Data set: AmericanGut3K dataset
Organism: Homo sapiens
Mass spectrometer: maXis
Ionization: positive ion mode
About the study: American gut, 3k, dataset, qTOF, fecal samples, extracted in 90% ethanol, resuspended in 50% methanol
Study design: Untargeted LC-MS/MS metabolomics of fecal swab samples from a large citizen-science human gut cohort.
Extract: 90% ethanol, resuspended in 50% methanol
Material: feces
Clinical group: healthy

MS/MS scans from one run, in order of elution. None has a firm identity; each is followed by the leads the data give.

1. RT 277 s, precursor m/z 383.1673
79.0567=198  121.1003=1059 [C9H13+]  224.0817=161  263.1252=322 [C13H20NaO4+]  323.1490=1077 [C17H23O6+ (loss of H5NaO2)]
324.1512=202  325.1544=176  369.7728=168  381.1902=1455  383.1671=10000 [C17H28NaO8+ precursor]
Call: Ion formula probably C17H28NaO8+. A better scan would help confirm this. Estimated probability 0.80.

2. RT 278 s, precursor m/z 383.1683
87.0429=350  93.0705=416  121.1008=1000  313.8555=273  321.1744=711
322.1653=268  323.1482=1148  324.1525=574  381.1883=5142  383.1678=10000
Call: Ion formula probably C17H28NaO8+. A better scan would help confirm this.

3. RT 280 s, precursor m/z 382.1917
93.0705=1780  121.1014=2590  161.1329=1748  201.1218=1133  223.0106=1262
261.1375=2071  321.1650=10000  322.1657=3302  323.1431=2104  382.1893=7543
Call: By mass alone: 161.1329 C12H17+, 121.1014 C9H13+, 93.0705 C7H9+.

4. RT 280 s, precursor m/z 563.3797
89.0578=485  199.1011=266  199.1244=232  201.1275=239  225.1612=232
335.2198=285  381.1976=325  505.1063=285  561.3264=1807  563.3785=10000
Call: Ion formula probably C27H56NaO10+. This ion alone may not settle the call.

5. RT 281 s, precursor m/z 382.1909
93.0728=1919  95.0849=1384 [C7H11+]  121.1005=1830 [C9H13+]  161.1348=3751  197.1193=1919
321.1601=8349 [C20H21N2O2+ (loss of C2H4FN)]  323.1450=2991 [C21H20FO2+ (loss of CH5N3)]  323.1889=1607 [C21H25NO2+•]  380.1247=1384  382.1945=10000 [C22H25FN3O2+ precursor]
Call: Ion formula probably C22H25FN3O2+. A better scan would help confirm this. Estimated probability 0.76.
Chance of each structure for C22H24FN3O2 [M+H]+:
Benperidol, O=C(CCCN1CCC(n2c(=O)[nH]c3ccccc32)CC1)c1ccc(F)cc1, p=16%
other, p=84%

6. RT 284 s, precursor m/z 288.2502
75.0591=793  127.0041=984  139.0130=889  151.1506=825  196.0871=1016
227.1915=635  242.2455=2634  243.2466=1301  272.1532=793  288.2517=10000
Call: Neutral losses: CH2O2 to 242.2455.

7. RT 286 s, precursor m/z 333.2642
81.0696=1122 [C6H9+]  95.0848=786 [C7H11+]  123.1158=767 [C9H15+]  135.1194=851  169.1211=1272 [C10H17O2+]
183.1362=1459  261.2199=1366 [C18H29O+ (loss of H8O4)]  279.2321=10000 [C18H31O2+ (loss of 3 H2O)]  280.2323=2666  297.2427=1777 [C18H33O3+ (loss of 2 H2O)]
Call: Likely formula C18H36O5 ([M+H]+, ion C18H37O5+). A better scan would help confirm this. Estimated probability 0.76.
Chance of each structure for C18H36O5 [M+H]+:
Isophloionolic acid, O=C(O)CCCCCCCC(O)C(O)CCCCCCCCO, p=13%
9,10,13-trihydroxystearic acid, CCCCCC(O)CCC(O)C(O)CCCCCCCC(=O)O, p=5%
9,10,12-trihydroxyoctadecanoic acid, CCCCCCC(O)CC(O)C(O)CCCCCCCC(=O)O, p=4%
other, p=78%

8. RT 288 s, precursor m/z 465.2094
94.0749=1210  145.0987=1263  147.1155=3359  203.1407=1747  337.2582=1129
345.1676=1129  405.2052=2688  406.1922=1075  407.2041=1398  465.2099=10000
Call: Ion formula probably C22H34NaO9+. A better scan would help confirm this.

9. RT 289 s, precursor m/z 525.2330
145.1009=1395 [C11H13+]  147.0780=880 [C8H12NaO+]  161.1315=947 [C12H17+]  177.1188=847  225.1262=1047 [C16H17O+]
241.1806=1096 [C14H25O3+]  285.1475=980 [C18H21O3+]  405.1829=930  465.2099=3921  525.2321=10000 [C24H38NaO11+ precursor]
Call: Ion formula probably C24H38NaO11+. A better scan would help confirm this. Estimated probability 0.87.

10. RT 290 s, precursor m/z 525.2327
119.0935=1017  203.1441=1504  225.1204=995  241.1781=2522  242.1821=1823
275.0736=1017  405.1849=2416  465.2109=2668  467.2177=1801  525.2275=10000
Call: Ion formula probably C24H38NaO11+. A better scan would help confirm this.

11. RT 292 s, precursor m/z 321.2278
89.1154=410  109.1028=398  123.0695=311  151.1107=323  163.1498=336
171.1385=10000 [C10H19O2+ (piece *CCOC(=O)CCCCCCC)]  172.1440=933  224.9442=323  237.1126=323  245.0933=336
Call: Likely 2-[2-[2-(2-hydroxyethoxy)ethoxy]ethoxy]ethyl octanoate, CCCCCCCC(=O)OCCOCCOCCOCCO (C16H32O6, [M+H]+). Class: Fatty Acyls. A better scan would help confirm this. Estimated probability 0.74.
Chance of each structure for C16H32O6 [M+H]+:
2-[2-[2-(2-hydroxyethoxy)ethoxy]ethoxy]ethyl octanoate, CCCCCCCC(=O)OCCOCCOCCOCCO, p=74%
other, p=26%

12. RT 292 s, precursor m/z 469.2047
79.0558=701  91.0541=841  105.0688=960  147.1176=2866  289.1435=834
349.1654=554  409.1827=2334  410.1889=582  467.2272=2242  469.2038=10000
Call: Ion formula probably C21H34NaO10+. A better scan would help confirm this.

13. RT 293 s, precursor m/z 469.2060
147.1172=3708 [C11H15+]  148.1192=1360  171.1389=1932  227.1417=1180 [C16H19O+]  287.1627=1045
347.1781=1539  349.1600=1247 [C17H26NaO6+]  409.1845=2888  467.2222=5078  469.2051=10000 [C21H34NaO10+ precursor]
Call: Ion formula probably C21H34NaO10+. A better scan would help confirm this. Estimated probability 0.78.

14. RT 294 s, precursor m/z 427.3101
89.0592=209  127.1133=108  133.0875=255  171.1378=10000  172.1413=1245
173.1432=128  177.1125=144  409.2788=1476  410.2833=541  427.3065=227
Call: Formula candidates: C22H43N4O2S+, score 0.38.

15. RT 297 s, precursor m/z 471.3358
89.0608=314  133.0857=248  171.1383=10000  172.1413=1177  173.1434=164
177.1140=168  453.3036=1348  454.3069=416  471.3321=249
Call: Formula candidates: C24H47N4O3S+, score 0.18. By mass alone: 171.1383 C10H19O2+.

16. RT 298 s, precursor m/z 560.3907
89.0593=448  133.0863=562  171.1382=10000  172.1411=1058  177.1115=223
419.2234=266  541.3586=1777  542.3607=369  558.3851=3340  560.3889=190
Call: By mass alone: 171.1382 C10H19O2+.

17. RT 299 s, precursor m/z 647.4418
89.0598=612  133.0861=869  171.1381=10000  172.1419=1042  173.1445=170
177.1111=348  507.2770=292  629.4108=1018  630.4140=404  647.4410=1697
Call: By mass alone: 171.1381 C10H19O2+, 89.0598 C4H9O2+.

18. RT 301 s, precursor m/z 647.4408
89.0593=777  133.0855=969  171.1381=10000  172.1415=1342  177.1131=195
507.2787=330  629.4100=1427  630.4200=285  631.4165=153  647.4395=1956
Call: By mass alone: 171.1381 C10H19O2+, 89.0593 C4H9O2+.

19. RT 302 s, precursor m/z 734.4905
89.0601=544 [C4H9O2+ (piece *CCOCCO)]  133.0858=731  171.1379=10000 [C10H19O2+ (piece *CCOC(=O)CCCCCCC)]  172.1417=1504  177.1140=322
303.2179=186  595.3273=226  717.4639=729 [C34H69O15+ (loss of NH3)]  718.4677=221  734.4896=6064 [C34H72NO15+ precursor]
Call: Likely CCCCCCCC(=O)OCCOCCOCCOCCOCCOCCOCCOCCOCCOCCOCCOCCOCCO (C34H68O15, [M+NH4]+). Class: Fatty Acyls. Estimated probability 0.74.
Chance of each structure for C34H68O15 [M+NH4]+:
CCCCCCCC(=O)OCCOCCOCCOCCOCCOCCOCCOCCOCCOCCOCCOCCOCCO, p=74%
CCCCC(CC)C(=O)OCCOCCOCCOCCOCCOCCOCCOCCOCCOCCOCCOCCOCCO, p=4%
other, p=22%

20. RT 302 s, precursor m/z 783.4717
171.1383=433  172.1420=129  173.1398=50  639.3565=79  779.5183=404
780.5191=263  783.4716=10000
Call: [M+Na]+ of C36H72O16; best candidate, uncertain: CCCCCCCC(=O)OCCOCCOCCOCCOCCOCCOCCOCCOCCOCCOCCOCCOCCOCCO.

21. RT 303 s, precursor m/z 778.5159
89.0601=743 [C4H9O2+ (piece *CCOCCO)]  133.0871=830  171.1381=10000 [C10H19O2+ (piece *CCOC(=O)CCCCCCC)]  172.1418=1159  177.1146=282
215.1656=195  639.3556=190  761.4937=463  762.4826=185  778.5172=5532 [C36H76NO16+ precursor]
Call: Likely CCCCCCCC(=O)OCCOCCOCCOCCOCCOCCOCCOCCOCCOCCOCCOCCOCCOCCO (C36H72O16, [M+NH4]+). Class: Fatty Acyls. Estimated probability 0.72.
Chance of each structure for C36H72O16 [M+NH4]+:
CCCCCCCC(=O)OCCOCCOCCOCCOCCOCCOCCOCCOCCOCCOCCOCCOCCOCCO, p=72%
CCCCC(CC)C(=O)OCCOCCOCCOCCOCCOCCOCCOCCOCCOCCOCCOCCOCCOCCO, p=4%
other, p=24%

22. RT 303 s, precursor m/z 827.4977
133.0840=74  171.1382=997 [C10H19O2+]  172.1409=280  173.1452=82  683.3843=108 [C30H60NaO15+]
806.5156=86  823.5419=298  824.5605=210  825.5680=128  827.4973=10000 [C38H76NaO17+ precursor]
Call: Ion formula probably C38H76NaO17+. This ion alone may not settle the call. Estimated probability 0.72.

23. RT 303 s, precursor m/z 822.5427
89.0594=1168 [C4H9O2+ (piece *CCOCCO)]  133.0876=564  171.1380=10000 [C10H19O2+ (piece *CCOC(=O)CCCCCCC)]  172.1411=930  173.1439=150
177.1119=450 [C8H17O4+ (piece *CCOCCOCCOCCO)]  303.2078=142  683.3818=337  805.5153=317  822.5435=5327 [C38H80NO17+ precursor]
Call: Likely CCCCCCCC(=O)OCCOCCOCCOCCOCCOCCOCCOCCOCCOCCOCCOCCOCCOCCOCCO (C38H76O17, [M+NH4]+). Class: Fatty Acyls. Estimated probability 0.73.
Chance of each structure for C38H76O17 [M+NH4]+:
CCCCCCCC(=O)OCCOCCOCCOCCOCCOCCOCCOCCOCCOCCOCCOCCOCCOCCOCCO, p=73%
CCCCC(CC)C(=O)OCCOCCOCCOCCOCCOCCOCCOCCOCCOCCOCCOCCOCCOCCOCCO, p=4%
other, p=23%

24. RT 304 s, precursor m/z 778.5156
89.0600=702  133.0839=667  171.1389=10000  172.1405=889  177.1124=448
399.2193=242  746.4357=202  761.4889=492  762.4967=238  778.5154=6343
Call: The ion is C36H76NO16+. This ion alone may not settle the call.

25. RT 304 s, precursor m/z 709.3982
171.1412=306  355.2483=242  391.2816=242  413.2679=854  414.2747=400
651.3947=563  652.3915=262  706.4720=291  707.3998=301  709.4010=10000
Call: The ion is C32H62NaO15+. This ion alone may not settle the call.

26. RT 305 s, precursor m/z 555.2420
131.0858=750 [C10H11+]  145.1007=700 [C11H13+]  171.1387=1113 [C10H19O2+]  173.1328=2334 [C13H17+]  435.1974=969 [C21H32NaO8+]
493.2410=1077 [C24H38NaO9+ (loss of CH2O3)]  495.2213=1755  496.2173=498  553.2629=4048  555.2404=10000 [C25H40NaO12+ precursor]
Call: Ion formula probably C25H40NaO12+. This ion alone may not settle the call. Estimated probability 0.74.

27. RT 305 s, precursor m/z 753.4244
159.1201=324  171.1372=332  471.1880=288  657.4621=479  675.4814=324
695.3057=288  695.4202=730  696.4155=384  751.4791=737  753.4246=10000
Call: The ion is C34H66NaO16+. This ion alone may not settle the call.

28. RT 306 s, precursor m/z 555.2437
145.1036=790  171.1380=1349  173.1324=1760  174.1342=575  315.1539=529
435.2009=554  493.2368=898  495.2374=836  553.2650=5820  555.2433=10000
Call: Ion formula probably C25H40NaO12+. This ion alone may not settle the call.

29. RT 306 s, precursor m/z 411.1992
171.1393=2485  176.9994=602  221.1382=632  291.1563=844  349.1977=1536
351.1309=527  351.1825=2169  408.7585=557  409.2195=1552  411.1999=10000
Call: Ion formula probably C19H32NaO8+. A better scan would help confirm this.

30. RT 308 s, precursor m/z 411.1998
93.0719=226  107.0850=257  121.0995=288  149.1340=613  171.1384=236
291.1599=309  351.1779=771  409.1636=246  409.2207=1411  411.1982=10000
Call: Ion formula probably C19H32NaO8+. A better scan would help confirm this.
